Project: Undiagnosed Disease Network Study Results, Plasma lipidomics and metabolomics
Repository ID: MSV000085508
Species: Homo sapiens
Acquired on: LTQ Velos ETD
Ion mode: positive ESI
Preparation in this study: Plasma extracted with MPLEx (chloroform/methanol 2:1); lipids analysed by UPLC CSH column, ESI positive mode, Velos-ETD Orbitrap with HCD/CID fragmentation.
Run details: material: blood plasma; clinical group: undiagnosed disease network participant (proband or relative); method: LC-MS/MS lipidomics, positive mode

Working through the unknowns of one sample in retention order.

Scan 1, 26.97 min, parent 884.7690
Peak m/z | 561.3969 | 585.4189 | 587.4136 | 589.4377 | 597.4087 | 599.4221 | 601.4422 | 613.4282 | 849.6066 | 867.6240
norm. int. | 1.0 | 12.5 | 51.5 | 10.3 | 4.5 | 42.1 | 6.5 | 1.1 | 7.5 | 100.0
Tentative composition C56H102NO6+. Some main peaks are unassigned, so the spectrum may be mixed.

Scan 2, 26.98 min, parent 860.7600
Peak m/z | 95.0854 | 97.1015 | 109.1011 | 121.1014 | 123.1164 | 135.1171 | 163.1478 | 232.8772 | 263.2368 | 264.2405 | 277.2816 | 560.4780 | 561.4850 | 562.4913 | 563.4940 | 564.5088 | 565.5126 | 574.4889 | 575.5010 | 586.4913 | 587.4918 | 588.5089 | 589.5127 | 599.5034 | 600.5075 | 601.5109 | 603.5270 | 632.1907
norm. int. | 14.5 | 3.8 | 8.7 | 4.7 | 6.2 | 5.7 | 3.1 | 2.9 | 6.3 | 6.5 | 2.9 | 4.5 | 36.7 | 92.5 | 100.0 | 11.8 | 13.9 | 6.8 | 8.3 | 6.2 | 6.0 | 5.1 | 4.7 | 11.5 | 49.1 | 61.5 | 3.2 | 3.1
The ion is C54H100NO6+. The selected precursor is its M+2 isotope peak.

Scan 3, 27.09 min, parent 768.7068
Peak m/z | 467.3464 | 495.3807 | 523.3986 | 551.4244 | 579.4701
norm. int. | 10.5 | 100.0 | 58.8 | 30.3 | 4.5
Tentative composition C47H94NO6+. Some main peaks are unassigned, so the spectrum may be mixed.

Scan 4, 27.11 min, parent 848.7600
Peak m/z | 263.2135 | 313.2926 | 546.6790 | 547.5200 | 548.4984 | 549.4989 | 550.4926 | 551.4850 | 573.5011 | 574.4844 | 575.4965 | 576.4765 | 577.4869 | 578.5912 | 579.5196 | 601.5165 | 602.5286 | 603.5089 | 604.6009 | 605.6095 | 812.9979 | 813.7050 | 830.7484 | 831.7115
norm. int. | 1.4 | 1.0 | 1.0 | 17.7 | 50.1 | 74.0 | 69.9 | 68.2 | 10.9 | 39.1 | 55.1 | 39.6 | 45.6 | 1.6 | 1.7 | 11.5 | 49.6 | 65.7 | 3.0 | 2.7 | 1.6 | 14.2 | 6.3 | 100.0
Tentative composition C53H100NO6+. The selected precursor is its M+2 isotope peak.

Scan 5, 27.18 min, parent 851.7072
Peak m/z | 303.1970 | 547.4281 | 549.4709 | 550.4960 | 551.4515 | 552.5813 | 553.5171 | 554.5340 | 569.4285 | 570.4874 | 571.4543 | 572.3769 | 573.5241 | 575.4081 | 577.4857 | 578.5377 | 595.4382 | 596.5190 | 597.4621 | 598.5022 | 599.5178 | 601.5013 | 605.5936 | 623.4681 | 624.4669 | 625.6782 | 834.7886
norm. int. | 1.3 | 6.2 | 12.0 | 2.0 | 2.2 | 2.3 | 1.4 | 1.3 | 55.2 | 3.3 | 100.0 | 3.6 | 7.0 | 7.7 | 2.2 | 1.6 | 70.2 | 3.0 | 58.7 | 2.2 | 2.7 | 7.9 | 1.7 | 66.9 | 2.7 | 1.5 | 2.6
Tentative composition C53H96NaO6+. This scan alone may not settle the call.

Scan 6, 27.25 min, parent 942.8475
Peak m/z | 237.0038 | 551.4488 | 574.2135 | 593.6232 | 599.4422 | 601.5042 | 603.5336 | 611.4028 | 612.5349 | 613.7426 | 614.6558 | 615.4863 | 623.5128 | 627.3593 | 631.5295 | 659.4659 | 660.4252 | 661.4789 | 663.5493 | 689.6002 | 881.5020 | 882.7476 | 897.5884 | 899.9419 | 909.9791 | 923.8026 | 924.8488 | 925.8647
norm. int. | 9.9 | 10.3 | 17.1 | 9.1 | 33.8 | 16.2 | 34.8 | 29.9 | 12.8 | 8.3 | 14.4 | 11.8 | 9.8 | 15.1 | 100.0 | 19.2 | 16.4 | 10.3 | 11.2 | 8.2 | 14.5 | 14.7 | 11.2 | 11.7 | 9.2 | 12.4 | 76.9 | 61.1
Peaks explained: 631.5295 C40H71O5+, 603.5336 C39H71O4+. Likely formula C60H108O6 ([M+NH4]+, ion C60H112NO6+).

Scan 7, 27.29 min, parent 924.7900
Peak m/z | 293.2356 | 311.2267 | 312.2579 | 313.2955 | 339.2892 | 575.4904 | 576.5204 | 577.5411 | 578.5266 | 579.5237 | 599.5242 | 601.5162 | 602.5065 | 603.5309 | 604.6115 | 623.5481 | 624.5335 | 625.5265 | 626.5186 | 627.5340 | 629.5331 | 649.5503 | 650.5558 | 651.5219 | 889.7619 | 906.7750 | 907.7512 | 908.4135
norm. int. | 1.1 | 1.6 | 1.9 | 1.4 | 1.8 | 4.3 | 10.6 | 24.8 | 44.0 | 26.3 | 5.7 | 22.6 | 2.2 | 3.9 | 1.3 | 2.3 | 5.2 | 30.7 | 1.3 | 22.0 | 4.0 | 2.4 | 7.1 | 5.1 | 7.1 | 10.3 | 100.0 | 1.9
The ion is C59H104NO6+. Likely class: Glycerolipids. The selected precursor is its M+2 isotope peak. Confidence 0.92.

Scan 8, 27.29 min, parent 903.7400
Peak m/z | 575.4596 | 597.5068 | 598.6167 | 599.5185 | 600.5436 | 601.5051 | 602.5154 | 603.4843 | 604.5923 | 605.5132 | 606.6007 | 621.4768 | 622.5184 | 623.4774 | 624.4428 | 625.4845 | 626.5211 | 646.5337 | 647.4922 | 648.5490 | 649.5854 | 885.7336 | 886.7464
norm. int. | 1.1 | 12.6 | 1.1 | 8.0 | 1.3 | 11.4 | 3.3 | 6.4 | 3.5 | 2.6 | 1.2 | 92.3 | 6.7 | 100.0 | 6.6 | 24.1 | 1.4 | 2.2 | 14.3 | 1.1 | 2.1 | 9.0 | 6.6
The ion is C57H100NaO6+. This scan alone may not settle the call.

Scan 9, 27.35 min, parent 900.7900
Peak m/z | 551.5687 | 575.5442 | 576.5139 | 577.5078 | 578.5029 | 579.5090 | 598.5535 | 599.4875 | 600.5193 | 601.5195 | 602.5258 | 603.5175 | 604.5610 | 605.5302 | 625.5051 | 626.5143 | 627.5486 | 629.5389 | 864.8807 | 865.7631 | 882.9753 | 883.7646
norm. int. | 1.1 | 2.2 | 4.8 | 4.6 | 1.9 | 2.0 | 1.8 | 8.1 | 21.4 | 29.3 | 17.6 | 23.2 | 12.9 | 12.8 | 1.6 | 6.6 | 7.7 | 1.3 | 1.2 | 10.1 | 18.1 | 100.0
Mass differences fit NH3 to 883.7646. The ion is C57H104NO6+. Likely class: Glycerolipids. The selected precursor is its M+2 isotope peak. Confidence 0.91.

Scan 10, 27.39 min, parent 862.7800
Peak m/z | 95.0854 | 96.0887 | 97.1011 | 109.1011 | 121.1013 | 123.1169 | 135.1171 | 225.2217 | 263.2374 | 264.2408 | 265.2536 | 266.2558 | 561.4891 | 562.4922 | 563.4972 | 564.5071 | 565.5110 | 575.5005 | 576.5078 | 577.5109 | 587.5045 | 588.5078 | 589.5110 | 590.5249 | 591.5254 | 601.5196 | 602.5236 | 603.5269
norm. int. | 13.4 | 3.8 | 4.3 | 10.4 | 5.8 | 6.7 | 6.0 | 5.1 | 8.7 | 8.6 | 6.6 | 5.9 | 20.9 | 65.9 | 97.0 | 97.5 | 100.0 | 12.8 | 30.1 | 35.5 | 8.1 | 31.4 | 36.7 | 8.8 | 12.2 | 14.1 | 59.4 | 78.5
Small ions: 135.1171 C10H15+, 123.1169 C9H15+, 121.1013 C9H13+, 109.1011 C8H13+, 95.0854 C7H11+.

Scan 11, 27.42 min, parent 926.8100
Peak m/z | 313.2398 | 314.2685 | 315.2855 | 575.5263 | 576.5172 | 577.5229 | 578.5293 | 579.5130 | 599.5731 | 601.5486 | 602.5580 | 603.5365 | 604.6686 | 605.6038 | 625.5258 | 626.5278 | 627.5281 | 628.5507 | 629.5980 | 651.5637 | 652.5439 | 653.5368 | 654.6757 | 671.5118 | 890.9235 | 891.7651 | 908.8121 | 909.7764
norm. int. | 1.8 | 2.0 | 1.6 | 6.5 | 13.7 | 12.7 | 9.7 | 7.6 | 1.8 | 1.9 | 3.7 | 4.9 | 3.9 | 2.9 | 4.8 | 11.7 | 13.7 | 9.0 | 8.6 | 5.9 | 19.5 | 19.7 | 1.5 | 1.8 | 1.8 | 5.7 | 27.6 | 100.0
Tentative composition C59H106NO6+. The selected precursor is its M+2 isotope peak. Confidence 0.55.

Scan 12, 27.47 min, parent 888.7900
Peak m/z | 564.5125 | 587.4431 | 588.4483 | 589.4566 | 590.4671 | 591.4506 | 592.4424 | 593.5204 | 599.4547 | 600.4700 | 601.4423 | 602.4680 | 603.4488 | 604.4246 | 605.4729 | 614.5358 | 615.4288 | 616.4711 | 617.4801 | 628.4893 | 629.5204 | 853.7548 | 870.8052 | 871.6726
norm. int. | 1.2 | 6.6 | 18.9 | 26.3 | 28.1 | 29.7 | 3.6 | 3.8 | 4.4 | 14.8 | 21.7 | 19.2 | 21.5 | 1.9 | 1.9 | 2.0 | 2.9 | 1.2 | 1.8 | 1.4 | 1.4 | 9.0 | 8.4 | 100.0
The ion is C56H104NO6+. The selected precursor is its M+2 isotope peak.

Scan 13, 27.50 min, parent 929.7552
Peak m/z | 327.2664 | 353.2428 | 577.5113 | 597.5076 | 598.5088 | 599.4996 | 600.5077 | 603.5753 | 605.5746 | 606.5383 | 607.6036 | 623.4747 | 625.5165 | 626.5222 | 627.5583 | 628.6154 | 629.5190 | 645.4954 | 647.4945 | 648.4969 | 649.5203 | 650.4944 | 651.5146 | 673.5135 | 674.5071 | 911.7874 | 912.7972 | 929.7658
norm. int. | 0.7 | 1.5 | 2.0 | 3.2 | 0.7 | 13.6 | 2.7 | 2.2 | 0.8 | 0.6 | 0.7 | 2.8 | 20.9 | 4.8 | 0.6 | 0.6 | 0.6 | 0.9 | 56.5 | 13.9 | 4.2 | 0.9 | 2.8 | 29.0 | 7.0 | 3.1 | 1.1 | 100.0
The ion is C59H102NaO6+. This scan alone may not settle the call.

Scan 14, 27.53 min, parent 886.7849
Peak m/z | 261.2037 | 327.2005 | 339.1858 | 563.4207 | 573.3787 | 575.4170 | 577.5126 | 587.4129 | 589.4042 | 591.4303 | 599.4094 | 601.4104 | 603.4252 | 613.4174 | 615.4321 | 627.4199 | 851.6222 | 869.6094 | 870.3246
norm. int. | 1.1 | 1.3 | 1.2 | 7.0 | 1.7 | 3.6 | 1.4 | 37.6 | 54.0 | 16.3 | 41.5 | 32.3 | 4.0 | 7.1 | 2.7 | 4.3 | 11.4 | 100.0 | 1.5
Tentative composition C56H104NO6+. Some main peaks are unassigned, so the spectrum may be mixed.

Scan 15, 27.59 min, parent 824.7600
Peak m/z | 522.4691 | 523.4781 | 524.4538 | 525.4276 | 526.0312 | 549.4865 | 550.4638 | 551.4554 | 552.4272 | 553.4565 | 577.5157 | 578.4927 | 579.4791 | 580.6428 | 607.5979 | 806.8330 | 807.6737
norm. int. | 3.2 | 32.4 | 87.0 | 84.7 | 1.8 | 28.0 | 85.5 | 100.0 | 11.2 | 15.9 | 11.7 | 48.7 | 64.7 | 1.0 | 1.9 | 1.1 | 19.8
Tentative composition C51H100NO6+. The selected precursor is its M+2 isotope peak.

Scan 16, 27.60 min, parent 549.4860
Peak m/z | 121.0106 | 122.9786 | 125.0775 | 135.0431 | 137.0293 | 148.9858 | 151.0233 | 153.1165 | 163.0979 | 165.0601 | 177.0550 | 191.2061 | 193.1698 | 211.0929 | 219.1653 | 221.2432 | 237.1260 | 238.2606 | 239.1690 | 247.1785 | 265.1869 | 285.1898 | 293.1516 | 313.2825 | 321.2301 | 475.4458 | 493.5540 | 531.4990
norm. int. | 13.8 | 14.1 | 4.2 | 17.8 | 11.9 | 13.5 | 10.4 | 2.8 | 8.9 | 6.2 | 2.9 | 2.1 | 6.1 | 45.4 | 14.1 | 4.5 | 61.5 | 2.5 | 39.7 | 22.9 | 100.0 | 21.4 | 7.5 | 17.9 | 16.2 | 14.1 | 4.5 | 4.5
The ion is C35H65O4+. This scan alone may not settle the call.

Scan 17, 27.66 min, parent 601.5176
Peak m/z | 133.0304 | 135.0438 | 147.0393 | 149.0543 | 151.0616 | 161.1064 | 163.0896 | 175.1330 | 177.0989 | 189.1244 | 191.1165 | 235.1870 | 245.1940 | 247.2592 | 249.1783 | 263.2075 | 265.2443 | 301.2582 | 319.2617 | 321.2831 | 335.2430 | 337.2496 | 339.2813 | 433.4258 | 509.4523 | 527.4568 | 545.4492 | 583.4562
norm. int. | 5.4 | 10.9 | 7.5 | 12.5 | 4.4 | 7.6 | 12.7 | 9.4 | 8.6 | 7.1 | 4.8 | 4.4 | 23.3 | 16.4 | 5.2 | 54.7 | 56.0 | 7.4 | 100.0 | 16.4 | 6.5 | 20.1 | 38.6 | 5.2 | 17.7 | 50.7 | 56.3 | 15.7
Main product ions: 175.1330 C9H19O3+, 135.0438 C8H7O2+. Tentative composition C39H69O4+. Some main peaks are unassigned, so the spectrum may be mixed.

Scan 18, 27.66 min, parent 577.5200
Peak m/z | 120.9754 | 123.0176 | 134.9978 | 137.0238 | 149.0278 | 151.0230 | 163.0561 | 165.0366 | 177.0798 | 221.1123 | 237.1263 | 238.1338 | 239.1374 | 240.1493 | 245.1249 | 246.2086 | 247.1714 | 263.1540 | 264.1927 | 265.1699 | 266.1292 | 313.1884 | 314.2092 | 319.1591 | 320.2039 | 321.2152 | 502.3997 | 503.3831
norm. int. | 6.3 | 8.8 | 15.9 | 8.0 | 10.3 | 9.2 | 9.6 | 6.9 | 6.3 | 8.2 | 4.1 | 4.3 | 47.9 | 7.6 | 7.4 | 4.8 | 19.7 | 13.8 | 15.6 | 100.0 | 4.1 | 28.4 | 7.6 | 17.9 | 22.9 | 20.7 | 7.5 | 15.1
The ion is C37H69O4+. This scan alone may not settle the call. Some main peaks are unassigned, so the spectrum may be mixed.

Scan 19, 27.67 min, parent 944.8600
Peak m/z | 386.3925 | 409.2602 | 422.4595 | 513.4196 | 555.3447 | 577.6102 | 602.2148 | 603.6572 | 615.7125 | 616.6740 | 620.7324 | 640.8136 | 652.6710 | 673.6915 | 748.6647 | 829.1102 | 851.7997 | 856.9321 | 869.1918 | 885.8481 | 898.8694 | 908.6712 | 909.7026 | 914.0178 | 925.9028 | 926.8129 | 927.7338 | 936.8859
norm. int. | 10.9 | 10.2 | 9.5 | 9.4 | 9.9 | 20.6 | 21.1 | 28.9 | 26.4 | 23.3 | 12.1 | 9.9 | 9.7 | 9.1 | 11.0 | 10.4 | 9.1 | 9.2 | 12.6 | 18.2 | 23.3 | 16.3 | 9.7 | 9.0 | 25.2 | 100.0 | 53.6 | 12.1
Tentative composition C60H114NO6+. This scan alone may not settle the call.
